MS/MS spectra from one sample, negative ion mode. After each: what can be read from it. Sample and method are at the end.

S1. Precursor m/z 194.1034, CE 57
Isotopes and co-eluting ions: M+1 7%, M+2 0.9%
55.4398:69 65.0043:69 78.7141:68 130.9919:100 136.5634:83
Ion formula C7H16NO5-; adduct and structure open. This scan alone may not settle the call. Much of the strong signal is not assigned to this ion. Observed at 5.2 min.

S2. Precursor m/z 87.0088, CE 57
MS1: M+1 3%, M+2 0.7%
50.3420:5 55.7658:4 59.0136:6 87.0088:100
Losses from the precursor: CO to 59.0136. Ion formula C3H3O3-; adduct and structure open. This scan alone may not settle the call. Observed at 5.3 min.

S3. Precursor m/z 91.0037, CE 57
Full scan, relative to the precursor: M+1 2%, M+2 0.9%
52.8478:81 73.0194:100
Ion formula probably C2H3O4-. This scan alone may not settle the call. Much of the strong signal is not assigned to this ion. Observed at 5.3 min.

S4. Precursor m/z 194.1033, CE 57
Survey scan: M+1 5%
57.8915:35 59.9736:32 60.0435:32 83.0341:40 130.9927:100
Ion formula C7H16NO5-; adduct and structure open. Much of the strong signal is not assigned to this ion. Observed at 5.1 min.

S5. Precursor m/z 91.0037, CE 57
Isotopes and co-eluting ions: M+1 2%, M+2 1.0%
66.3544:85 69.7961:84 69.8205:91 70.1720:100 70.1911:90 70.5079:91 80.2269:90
Ion formula probably C2H3O4-. This scan alone may not settle the call. Much of the strong signal is not assigned to this ion. Observed at 5.1 min.

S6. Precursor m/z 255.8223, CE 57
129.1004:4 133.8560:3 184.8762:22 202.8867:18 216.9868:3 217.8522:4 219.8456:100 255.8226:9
Likely inorganic or metal-containing ion. Estimated probability 0.80. Observed at 5.1 min.

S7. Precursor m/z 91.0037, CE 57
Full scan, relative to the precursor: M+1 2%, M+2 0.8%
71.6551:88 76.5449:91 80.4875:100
Ion formula probably C2H3O4-. This scan alone may not settle the call. Much of the strong signal is not assigned to this ion. Observed at 5.2 min.

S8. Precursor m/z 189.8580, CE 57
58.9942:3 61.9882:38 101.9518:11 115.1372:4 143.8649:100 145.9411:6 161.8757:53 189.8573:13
Likely inorganic or metal-containing ion. This scan alone may not settle the call. Estimated probability 0.78. Observed at 5.1 min.

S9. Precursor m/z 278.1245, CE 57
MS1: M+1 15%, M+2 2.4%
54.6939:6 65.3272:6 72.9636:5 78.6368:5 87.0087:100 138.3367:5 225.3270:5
Ion formula C11H20NO7-; adduct and structure open. This scan alone may not settle the call. Estimated probability 0.96. Observed at 5.2 min.

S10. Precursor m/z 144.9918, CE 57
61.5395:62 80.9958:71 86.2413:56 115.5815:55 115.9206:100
Ion formula probably C3HF4O2-. Much of the strong signal is not assigned to this ion. The spectrum may be mixed. Observed at 5.1 min.

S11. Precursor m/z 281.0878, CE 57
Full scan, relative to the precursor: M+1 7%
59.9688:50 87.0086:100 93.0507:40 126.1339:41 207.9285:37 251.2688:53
Ion formula probably C10H17O9-. Much of the strong signal is not assigned to this ion. Observed at 5.2 min.

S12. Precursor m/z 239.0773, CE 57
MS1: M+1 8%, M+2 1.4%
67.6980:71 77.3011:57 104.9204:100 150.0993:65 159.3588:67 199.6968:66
Ion formula probably C8H15O8-. This scan alone may not settle the call. Much of the strong signal is not assigned to this ion. Observed at 5.2 min.

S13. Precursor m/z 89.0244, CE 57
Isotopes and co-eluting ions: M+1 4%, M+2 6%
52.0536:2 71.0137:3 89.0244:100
Losses from the precursor: H2O to 71.0137. C3H5O3-; most likely C3H6O3 as [M-H]-. No structure assigned. Estimated probability 0.86. Observed at 5.2 min.
Chance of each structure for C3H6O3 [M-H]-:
  14% Glyceraldehyde, O=CC(O)CO
  11% Lactic acid, CC(O)C(=O)O
  75% something else

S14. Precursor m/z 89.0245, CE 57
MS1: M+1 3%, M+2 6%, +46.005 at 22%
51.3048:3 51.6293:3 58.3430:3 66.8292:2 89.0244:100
Ion formula C3H5O3-; adduct and structure open. This scan alone may not settle the call. Observed at 5.1 min.

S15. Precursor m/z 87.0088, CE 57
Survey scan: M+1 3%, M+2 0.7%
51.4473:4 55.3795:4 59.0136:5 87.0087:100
Losses from the precursor: CO to 59.0136. Ion formula C3H3O3-; adduct and structure open. This scan alone may not settle the call. Observed at 5.2 min.

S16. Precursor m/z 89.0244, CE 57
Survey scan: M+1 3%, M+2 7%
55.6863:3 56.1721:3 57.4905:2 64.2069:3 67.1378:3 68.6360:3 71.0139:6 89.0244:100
Losses from the precursor: H2O to 71.0139. Ion formula C3H5O3-; adduct and structure open. This scan alone may not settle the call. Observed at 5.3 min.

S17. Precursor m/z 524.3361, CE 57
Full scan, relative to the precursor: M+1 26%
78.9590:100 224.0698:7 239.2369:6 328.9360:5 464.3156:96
Losses from the precursor: C2H4O2 to 464.3156. Assigned ions: 464.3156 C23H47NO6P-, 224.0698 C7H15NO5P-, 78.9590 O3P-. C25H51NO8P-; most likely C24H50NO6P as [M+HCOO]-. No structure assigned. Class: Glycerophospholipids. Estimated probability 0.99. Observed at 5.2 min.

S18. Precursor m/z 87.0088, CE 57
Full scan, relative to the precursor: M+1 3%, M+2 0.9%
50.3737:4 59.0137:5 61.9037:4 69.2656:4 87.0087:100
Losses from the precursor: CO to 59.0137. Ion formula C3H3O3-; adduct and structure open. This scan alone may not settle the call. Observed at 5.1 min.

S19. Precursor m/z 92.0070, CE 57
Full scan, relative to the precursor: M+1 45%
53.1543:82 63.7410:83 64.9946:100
Ion formula probably C2H3O4-. What was isolated is the M+1 isotope of that ion. Observed at 5.1 min.

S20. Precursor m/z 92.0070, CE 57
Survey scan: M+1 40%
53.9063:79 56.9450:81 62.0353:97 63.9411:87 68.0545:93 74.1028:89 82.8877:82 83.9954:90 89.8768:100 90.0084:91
Ion formula probably C2H3O4-. What was isolated is the M+1 isotope of that ion. Observed at 5.3 min.

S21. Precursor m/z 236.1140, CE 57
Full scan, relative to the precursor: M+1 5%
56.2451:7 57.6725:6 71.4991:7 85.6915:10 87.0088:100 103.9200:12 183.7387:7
Ion formula C9H18NO6-; adduct and structure open. Estimated probability 0.95. Observed at 5.1 min.

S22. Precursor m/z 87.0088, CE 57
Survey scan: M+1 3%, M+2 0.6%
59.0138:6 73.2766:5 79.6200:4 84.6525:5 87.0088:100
Losses from the precursor: CO to 59.0138. Ion formula C3H3O3-; adduct and structure open. This scan alone may not settle the call. Observed at 5.3 min.

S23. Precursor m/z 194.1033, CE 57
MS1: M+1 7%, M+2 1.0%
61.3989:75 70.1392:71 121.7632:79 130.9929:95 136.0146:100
Ion formula C7H16NO5-; adduct and structure open. This scan alone may not settle the call. Much of the strong signal is not assigned to this ion. Observed at 5.3 min.

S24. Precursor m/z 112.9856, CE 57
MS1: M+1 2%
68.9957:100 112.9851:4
Losses from the precursor: CO2 to 68.9957. Tentatively Trifluoroacetic acid, O=C(O)C(F)(F)F (C2HF3O2, [M-H]-). Class: Carboxylic acids and derivatives. This scan alone may not settle the call. Estimated probability 0.54. Observed at 5.1 min.
Chance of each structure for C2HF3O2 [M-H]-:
  54% Trifluoroacetic acid, O=C(O)C(F)(F)F
  9% 2,2-difluoro-2-hydroxyacetyl fluoride, O=C(F)C(O)(F)F
  4% difluoromethyl carbonofluoridate, O=C(F)OC(F)F
  33% something else

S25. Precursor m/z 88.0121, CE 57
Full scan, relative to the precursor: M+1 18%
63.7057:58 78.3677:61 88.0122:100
Ion formula C3H3O3-; adduct and structure open. What was isolated is the M+1 isotope of that ion. Observed at 5.2 min.

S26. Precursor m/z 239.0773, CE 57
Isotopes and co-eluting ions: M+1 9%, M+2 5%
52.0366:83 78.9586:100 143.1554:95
Ion formula probably C8H15O8-. Much of the strong signal is not assigned to this ion. Observed at 5.3 min.

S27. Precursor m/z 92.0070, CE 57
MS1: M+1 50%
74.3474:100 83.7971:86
Ion formula probably C2H3O4-. What was isolated is the M+1 isotope of that ion. Observed at 5.1 min.

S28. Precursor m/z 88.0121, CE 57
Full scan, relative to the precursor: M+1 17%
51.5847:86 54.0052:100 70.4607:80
Ion formula C3H3O3-; adduct and structure open. What was isolated is the M+1 isotope of that ion. Observed at 5.3 min.

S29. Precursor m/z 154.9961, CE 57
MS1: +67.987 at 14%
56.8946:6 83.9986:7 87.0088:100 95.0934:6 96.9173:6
Ion formula probably C4H4NaO5-. Another ion of the same compound would help confirm this. Estimated probability 0.78. Observed at 5.2 min.

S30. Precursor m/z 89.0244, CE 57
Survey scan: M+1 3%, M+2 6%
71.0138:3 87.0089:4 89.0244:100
Losses from the precursor: H2O to 71.0138. Ion formula C3H5O3-; adduct and structure open. This scan alone may not settle the call. Observed at 5.3 min.

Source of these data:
Organism or sample type: Homo sapiens; Rickettsia parkeri
Mass spectrometer: Thermo Q Exactive HF hybrid Orbitrap
Treatment: Rickettsia parkeri infection
Time: 4 days
Strain: A549
Material: A549 cells
This injection: genotype: Rickettsia parkeri & human
Data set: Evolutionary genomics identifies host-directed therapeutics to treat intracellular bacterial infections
